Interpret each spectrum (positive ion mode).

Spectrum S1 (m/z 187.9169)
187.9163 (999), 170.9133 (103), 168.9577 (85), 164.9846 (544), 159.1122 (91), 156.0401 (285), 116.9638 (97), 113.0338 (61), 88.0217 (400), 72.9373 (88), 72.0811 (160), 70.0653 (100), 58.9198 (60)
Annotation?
Reads as inorganic or metal-containing ion. This scan alone may not settle the call. Estimated probability 0.78. tR 0.4 min.

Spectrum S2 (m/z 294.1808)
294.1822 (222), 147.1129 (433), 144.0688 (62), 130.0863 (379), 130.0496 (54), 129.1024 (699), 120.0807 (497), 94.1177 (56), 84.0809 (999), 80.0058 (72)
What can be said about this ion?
[M+H]+ of C15H23N3O3; probably phenylalanyllysine, NCCCCC(NC(=O)C(N)Cc1ccccc1)C(=O)O or a near isomer. Likely class: Carboxylic acids and derivatives. Estimated probability 0.72. tR 0.4 min.
Peaks: 84.0809 C5H10N+ | 120.0807 C8H10N+ | 129.1024 C6H13N2O+ | 130.0496 C5H8NO3+ | 130.0863 C6H12NO2+ | 147.1129 C6H15N2O2+ | 294.1822 C15H24N3O3+ precursor
Structure candidates for C15H23N3O3 [M+H]+, most likely first: phenylalanyllysine, NCCCCC(NC(=O)C(N)Cc1ccccc1)C(=O)O (0.72) | other (0.28)

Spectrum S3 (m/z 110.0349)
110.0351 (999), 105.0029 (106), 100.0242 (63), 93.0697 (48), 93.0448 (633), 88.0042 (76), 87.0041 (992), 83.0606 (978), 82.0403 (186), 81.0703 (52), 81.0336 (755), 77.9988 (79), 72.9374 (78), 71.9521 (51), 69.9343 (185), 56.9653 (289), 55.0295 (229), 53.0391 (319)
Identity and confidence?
Ion formula probably C4H4N3O+. The call may need more than this one scan. tR 0.4 min.

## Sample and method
Organism: Mus musculus
Mass spectrometer: Q Exactive
Sex: female
Material: adrenal gland
Method: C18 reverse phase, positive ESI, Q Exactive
Extract: methanol-water (1:1)
Title: ABX 3D Mouse Plates 17-21
Keywords: Antibiotics, mouse models
